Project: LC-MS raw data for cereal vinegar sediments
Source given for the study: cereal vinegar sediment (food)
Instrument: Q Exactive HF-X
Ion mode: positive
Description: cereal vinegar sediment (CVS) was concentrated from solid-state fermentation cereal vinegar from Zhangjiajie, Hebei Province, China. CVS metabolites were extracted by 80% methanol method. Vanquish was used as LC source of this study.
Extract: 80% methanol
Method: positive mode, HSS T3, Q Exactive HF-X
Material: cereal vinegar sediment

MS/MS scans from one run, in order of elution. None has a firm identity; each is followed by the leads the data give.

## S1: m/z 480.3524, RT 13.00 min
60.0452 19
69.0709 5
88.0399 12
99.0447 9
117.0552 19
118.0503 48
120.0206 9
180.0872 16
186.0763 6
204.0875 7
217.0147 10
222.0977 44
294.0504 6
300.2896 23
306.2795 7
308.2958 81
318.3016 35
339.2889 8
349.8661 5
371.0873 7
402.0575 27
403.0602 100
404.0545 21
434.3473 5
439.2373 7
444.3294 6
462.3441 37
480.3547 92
Ion C24H50NO8+, likely [M+H]+ of C24H49NO8; structure open.

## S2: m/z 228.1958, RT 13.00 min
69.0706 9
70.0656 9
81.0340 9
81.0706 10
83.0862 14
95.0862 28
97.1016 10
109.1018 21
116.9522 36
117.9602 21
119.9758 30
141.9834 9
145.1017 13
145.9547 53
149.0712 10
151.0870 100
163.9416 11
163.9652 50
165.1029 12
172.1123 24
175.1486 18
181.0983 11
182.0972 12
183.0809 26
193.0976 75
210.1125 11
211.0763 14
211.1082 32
Ion formula probably C13H26NO2+. Much of the strong signal is not assigned to this ion.

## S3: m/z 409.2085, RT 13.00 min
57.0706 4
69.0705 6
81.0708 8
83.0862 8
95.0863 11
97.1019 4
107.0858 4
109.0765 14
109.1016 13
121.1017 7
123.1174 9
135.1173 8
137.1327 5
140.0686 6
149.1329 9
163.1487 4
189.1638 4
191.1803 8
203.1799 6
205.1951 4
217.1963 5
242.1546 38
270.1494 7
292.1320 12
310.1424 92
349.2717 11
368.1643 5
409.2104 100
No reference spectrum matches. No formula scored well. Small ions: 149.1329 C11H17+, 137.1327 C10H17+, 135.1173 C10H15+, 123.1174 C9H15+, 121.1017 C9H13+, 109.1016 C8H13+, 109.0765 C6H9N2+, 95.0863 C7H11+, 83.0862 C6H11+, 81.0708 C6H9+, 69.0705 C5H9+.

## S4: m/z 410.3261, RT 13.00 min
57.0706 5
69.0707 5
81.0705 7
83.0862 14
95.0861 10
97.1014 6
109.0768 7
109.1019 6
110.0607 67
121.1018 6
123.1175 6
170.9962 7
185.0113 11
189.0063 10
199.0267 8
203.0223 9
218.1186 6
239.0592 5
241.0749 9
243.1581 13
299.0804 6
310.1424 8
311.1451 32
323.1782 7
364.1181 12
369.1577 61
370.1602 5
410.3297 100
Ion formula probably C24H44NO4+.

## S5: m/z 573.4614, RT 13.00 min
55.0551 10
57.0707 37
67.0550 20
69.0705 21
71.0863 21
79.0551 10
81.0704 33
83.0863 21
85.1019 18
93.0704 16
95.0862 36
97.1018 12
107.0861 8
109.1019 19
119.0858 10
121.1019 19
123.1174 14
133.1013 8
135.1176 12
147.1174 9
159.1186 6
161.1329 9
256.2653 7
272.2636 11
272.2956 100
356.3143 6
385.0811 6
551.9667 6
Ion formula probably C35H66KO3+. Another ion of the same compound would help confirm this. (p = 0.76).
Annotated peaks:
  55.0551: C4H7+
  57.0707: C4H9+
  67.0550: C5H7+
  69.0705: C5H9+
  71.0863: C5H11+
  79.0551: C6H7+
  81.0704: C6H9+
  83.0863: C6H11+
  85.1019: C6H13+
  93.0704: C7H9+
  95.0862: C7H11+
  97.1018: C7H13+
  107.0861: C8H11+
  109.1019: C8H13+
  119.0858: C9H11+
  121.1019: C9H13+
  123.1174: C9H15+
  133.1013: C10H13+
  135.1176: C10H15+
  147.1174: C11H15+
  161.1329: C12H17+

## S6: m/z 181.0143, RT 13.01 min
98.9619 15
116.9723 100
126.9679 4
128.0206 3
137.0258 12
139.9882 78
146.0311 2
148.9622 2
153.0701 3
Reads as inorganic or metal-containing ion. (p = 0.80)

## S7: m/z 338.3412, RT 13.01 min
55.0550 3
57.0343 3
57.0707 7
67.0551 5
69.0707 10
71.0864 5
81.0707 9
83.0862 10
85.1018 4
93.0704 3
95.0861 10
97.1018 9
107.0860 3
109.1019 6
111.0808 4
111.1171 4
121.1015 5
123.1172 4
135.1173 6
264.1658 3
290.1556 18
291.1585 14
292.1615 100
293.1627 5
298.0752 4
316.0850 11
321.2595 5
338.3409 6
Composition C22H44NO+; not identified further. Much of the strong signal is not assigned to this ion.

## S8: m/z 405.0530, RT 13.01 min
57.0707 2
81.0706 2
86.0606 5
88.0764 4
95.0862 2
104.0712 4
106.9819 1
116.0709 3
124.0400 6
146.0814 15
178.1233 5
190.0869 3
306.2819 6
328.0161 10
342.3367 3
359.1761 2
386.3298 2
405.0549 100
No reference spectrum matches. No formula scored well. Small ions: 146.0814 C6H12NO3+, 124.0400 C6H6NO2+, 116.0709 C5H10NO2+, 104.0712 C4H10NO2+, 95.0862 C7H11+, 88.0764 C4H10NO+, 86.0606 C4H8NO+, 81.0706 C6H9+, 57.0707 C4H9+.

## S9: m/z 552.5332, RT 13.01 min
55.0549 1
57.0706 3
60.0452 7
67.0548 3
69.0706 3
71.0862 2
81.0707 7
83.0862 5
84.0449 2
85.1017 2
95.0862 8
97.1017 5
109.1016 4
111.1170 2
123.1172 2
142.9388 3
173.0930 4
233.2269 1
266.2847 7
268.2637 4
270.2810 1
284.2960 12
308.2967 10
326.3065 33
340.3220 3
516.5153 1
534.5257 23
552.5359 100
A weak lead: Cer 35:0;O3, C35H71NO4, [M+H-H2O]+. (p = 0.55).
Annotated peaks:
  55.0549: C4H7+
  57.0706: C4H9+
  60.0452: C2H6NO+
  67.0548: C5H7+
  69.0706: C5H9+
  71.0862: C5H11+
  81.0707: C6H9+
  83.0862: C6H11+
  84.0449: C4H6NO+
  85.1017: C6H13+
  95.0862: C7H11+
  97.1017: C7H13+
  109.1016: C8H13+
  111.1170: C8H15+
  123.1172: C9H15+
  266.2847: C18H36N+
  268.2637: C17H34NO+
  270.2810: C17H36NO+
  284.2960: C18H38NO+
  308.2967: C20H38NO+
  326.3065: C20H40NO2+
  340.3220: C21H42NO2+
  516.5153: C35H66NO+ loss of 2 H2O
  534.5257: C35H68NO2+ loss of H2O
  552.5359: precursor

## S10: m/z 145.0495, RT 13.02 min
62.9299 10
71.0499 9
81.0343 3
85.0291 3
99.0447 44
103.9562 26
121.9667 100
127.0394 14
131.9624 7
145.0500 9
Composition C6H9O4+; not identified further. Much of the strong signal is not assigned to this ion.

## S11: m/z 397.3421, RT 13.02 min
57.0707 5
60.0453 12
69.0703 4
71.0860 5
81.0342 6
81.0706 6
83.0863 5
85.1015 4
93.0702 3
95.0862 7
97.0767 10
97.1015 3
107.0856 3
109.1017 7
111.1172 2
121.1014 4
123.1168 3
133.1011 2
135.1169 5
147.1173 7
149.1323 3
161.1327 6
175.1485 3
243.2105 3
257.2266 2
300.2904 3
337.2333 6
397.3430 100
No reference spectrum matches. Candidate ion formulas, none certain: C23H45N2O3+ (score 0.76, explains 91%). If right, neutral C23H44N2O3, [M+H]+. If C23H45N2O3+: peaks explained: 300.2904 C18H38NO2+, 175.1485 C13H19+, 161.1327 C12H17+, 149.1323 C11H17+, 147.1173 C11H15+, 135.1169 C10H15+, 133.1011 C10H13+, 123.1168 C9H15+, 121.1014 C9H13+, 111.1172 C8H15+, 109.1017 C8H13+, 107.0856 C8H11+, 97.1015 C7H13+, 97.0767 C5H9N2+, 95.0862 C7H11+, 93.0702 C7H9+, 85.1015 C6H13+, 83.0863 C6H11+, 81.0706 C6H9+, 81.0342 C5H5O+, 71.0860 C5H11+, 69.0703 C5H9+, 60.0453 C2H6NO+, 57.0707 C4H9+.

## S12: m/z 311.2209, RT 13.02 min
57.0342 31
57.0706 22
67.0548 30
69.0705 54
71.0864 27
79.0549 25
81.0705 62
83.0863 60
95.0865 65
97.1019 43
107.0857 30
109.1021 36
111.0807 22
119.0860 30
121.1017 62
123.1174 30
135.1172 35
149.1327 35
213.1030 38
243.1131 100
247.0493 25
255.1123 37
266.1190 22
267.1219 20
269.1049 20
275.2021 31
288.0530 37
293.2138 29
Ion formula probably C18H31O4+. (p = 0.80).
Annotated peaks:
  57.0342: C3H5O+
  57.0706: C4H9+
  67.0548: C5H7+
  69.0705: C5H9+
  71.0864: C5H11+
  79.0549: C6H7+
  81.0705: C6H9+
  83.0863: C6H11+
  95.0865: C7H11+
  97.1019: C7H13+
  107.0857: C8H11+
  109.1021: C8H13+
  111.0807: C7H11O+
  119.0860: C9H11+
  121.1017: C9H13+
  123.1174: C9H15+
  135.1172: C10H15+
  149.1327: C11H17+
  275.2021: C18H27O2+ loss of 2 H2O

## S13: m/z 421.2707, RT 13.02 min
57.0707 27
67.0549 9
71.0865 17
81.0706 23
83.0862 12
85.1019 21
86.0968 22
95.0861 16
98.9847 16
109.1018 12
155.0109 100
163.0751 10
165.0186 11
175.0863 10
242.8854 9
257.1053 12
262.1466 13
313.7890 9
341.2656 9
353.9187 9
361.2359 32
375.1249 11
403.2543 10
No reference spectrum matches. No formula scored well. Small ions: 109.1018 C8H13+, 95.0861 C7H11+, 86.0968 C5H12N+, 85.1019 C6H13+, 83.0862 C6H11+, 81.0706 C6H9+, 71.0865 C5H11+, 67.0549 C5H7+, 57.0707 C4H9+.

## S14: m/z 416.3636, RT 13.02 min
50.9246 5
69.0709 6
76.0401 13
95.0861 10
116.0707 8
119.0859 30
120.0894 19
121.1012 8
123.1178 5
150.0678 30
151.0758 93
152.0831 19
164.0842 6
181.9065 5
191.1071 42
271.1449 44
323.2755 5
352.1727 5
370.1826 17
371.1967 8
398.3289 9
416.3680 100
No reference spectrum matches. No formula scored well. Small ions: 123.1178 C9H15+, 121.1012 C9H13+, 119.0859 C9H11+, 116.0707 C5H10NO2+, 95.0861 C7H11+, 76.0401 C2H6NO2+.

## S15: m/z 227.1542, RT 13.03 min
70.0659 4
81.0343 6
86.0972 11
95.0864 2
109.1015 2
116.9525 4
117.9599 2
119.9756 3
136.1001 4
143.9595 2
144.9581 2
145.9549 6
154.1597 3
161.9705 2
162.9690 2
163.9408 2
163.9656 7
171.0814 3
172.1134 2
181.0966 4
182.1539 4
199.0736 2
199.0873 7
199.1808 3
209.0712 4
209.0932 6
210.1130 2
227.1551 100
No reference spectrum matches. No formula scored well. Small ions: 172.1134 C12H14N+, 154.1597 C10H20N+, 95.0864 C7H11+, 86.0972 C5H12N+, 70.0659 C4H8N+.
